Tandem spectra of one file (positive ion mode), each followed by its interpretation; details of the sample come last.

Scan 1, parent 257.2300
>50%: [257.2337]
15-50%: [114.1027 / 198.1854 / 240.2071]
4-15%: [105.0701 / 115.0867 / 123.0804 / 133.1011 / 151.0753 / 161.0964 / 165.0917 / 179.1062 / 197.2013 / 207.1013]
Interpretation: No formula scored well. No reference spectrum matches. RT 354 s.

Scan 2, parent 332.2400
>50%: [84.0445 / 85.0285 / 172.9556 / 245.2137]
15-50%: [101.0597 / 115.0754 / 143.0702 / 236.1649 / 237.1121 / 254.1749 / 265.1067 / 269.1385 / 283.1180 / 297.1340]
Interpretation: Low-mass fragments fit 115.0754 C6H11O2+, 101.0597 C5H9O2+, 85.0285 C4H5O2+, 84.0445 C4H6NO+. Possible markers: 84.0445 (glutamate or glutamine fragment). No formula scored well. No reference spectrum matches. RT 390 s.

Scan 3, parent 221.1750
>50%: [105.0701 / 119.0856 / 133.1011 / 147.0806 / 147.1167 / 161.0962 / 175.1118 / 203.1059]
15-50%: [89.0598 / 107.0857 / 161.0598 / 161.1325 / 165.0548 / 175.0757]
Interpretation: Best ion formula, uncertain: C11H25O4+. The call may need more than this one scan. RT 374 s.

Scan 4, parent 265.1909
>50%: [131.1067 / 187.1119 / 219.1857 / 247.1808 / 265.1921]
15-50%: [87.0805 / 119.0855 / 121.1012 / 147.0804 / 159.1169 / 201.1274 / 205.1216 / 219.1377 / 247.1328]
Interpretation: Neutral losses: H2O to 247.1808, CH2O2 to 219.1857. Peaks explained: 187.1119 C13H15O+, 131.1067 C7H15O2+. Best ion formula, uncertain: C15H25N2O2+. RT 345 s.

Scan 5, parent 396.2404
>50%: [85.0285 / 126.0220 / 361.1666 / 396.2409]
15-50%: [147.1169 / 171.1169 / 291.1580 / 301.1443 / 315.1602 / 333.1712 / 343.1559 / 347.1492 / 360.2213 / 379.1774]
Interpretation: Low-mass fragments fit 171.1169 C13H15+, 147.1169 C11H15+, 85.0285 C4H5O2+. No formula scored well. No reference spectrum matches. RT 397 s.

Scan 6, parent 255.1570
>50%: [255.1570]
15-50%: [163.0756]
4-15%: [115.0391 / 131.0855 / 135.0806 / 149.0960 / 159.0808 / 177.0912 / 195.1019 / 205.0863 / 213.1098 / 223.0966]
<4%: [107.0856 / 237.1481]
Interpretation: Neutral losses: C3H6 to 213.1098. Ion formula C12H24NaO4+; adduct and structure open. This ion alone may not settle the call. RT 379 s.

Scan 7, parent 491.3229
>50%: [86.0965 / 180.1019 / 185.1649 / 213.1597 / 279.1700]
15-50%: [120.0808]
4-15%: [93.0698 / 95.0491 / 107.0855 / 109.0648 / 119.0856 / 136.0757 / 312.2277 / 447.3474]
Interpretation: Fragment formulas: 213.1597 C11H21N2O2+, 185.1649 C10H21N2O+, 180.1019 C10H14NO2+, 86.0965 C5H12N+. Likely formula C26H42N4O5 ([M+H]+, ion C26H43N4O5+). Class: Polypeptides. RT 387 s.

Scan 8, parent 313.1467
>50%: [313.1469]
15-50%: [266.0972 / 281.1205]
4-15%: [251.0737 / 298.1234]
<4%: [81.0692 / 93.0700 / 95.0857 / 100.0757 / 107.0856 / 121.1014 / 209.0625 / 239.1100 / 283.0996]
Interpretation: Neutral losses: CH4O to 281.1205. Low-mass fragments fit 121.1014 C9H13+, 107.0856 C8H11+, 100.0757 C5H10NO+, 95.0857 C7H11+, 93.0700 C7H9+. No formula scored well. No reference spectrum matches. RT 379 s.

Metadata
Source given for the study: environmental samples
Instrument: Q Exactive
Study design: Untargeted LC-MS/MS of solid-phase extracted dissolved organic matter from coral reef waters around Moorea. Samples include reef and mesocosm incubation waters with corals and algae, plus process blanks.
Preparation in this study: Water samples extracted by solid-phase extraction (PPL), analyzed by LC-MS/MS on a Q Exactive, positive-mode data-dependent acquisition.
Extract: solid-phase extraction (PPL)
Material: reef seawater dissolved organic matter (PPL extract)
Setting: coral reef, Moorea
Title: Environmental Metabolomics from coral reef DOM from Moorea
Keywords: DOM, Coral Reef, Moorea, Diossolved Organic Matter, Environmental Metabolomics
